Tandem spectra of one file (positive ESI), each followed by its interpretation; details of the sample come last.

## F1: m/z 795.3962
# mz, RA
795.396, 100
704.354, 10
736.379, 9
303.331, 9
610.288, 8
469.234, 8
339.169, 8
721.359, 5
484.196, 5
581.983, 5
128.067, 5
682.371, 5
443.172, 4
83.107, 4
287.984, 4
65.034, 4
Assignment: Tentative composition C45H55N4O9+. Estimated probability 0.51. Retention time: 5.1 min.
Peak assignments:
  m/z 339.169 C17H25NO6+•
  m/z 469.234 C26H33N2O6+
  m/z 484.196 C26H30NO8+
  m/z 610.288 C33H42N2O9+•
  m/z 704.354 C39H50N3O9+
  m/z 721.359 C42H49N4O7+
  m/z 795.396 C45H55N4O9+ precursor
Ranked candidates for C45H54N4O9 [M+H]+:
  CCC1=CC2CC(C(=O)OC)(c3cc4c(cc3OC)N(C)C3C(O)(C(=O)OC)C(OC(C)=O)C5(CC)C=CCN6CCC43C65)c3[nH]c4ccccc4c3C[N+]([O-])(C1)C2, p=0.13
  CCC1=CCN2CCC34c5cc(C6(C(=O)OC)CC7CC(C(C)=O)CN(Cc8c6[nH]c6ccccc86)C7)c(OC)cc5N(C)C3C(O)(C(=O)OC)C(OC(C)=O)C1C24, p=0.04
  CCC12C=CCN3CCC4(c5cc(C6(C(=O)OC)CC7C=C(C(C)O)CN(Cc8c6[nH]c6ccccc86)C7)c(OC)cc5N(C)C4C(O)(C(=O)OC)C1OC(C)=O)C32, p=0.03
  CCC12CN3Cc4c([nH]c5ccccc45)C(C(=O)OC)(c4cc5c(cc4OC)N(C)C4C(O)(C(=O)OC)C(OC(C)=O)C6(CC)C=CCN7CCC54C76)CC(C3)C1O2 (in silico), p=0.03
  other, p=0.77

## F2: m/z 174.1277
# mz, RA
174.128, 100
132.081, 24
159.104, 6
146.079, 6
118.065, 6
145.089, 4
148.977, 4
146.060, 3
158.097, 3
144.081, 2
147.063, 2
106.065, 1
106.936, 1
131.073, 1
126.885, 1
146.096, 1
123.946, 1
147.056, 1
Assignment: Likely 2,2,4-Trimethyl-1,2-dihydroquinoline, CC1=CC(C)(C)Nc2ccccc21 (C12H15N, [M+H]+). Estimated probability 0.88. Retention time: 5.1 min.
Peak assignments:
  m/z 106.065 C7H8N+
  m/z 118.065 C8H8N+
  m/z 132.081 C9H10N+
  m/z 144.081 C10H10N+
  m/z 145.089 C10H11N+•
  m/z 146.096 C10H12N+
  m/z 158.097 C11H12N+
  m/z 159.104 C11H13N+•
  m/z 174.128 C12H16N+ precursor
Ranked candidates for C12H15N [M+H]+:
  2,2,4-Trimethyl-1,2-dihydroquinoline, CC1=CC(C)(C)Nc2ccccc21, p=0.88
  other, p=0.12

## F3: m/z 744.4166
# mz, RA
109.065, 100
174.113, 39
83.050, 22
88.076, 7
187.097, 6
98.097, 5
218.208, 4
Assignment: Tentatively Leucomycin A9, COC1C(O)CC(=O)OC(C)CC=CC=CC(O)C(C)CC(CC=O)C1OC1OC(C)C(OC2CC(C)(O)C(OC(C)=O)C(C)O2)C(N(C)C)C1O (C37H61NO14, [M+H]+). Estimated probability 0.69. Retention time: 5.2 min.
Peak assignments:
  m/z 83.050 C5H7O+
  m/z 88.076 C4H10NO+
  m/z 98.097 C6H12N+
  m/z 109.065 C7H9O+
  m/z 174.113 C8H16NO3+
  m/z 187.097 C9H15O4+
Ranked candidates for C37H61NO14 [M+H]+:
  Leucomycin A9, COC1C(O)CC(=O)OC(C)CC=CC=CC(O)C(C)CC(CC=O)C1OC1OC(C)C(OC2CC(C)(O)C(OC(C)=O)C(C)O2)C(N(C)C)C1O, p=0.69
  COC1C(OC(C)=O)CC(=O)OC(C)CC=CC=CC(O)C(C)CC(CC=O)C1OC1OC(C)C(OC2CC(C)(O)C(O)C(C)O2)C(N(C)C)C1O, p=0.04
  other, p=0.27

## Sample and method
MS platform: Q Exactive HF
Preparation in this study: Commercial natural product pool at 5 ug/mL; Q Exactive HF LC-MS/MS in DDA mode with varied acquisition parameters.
Material: commercial natural products pool
Dose: 5 ug/mL
Method: DDA, MS2 resolution 30K
Data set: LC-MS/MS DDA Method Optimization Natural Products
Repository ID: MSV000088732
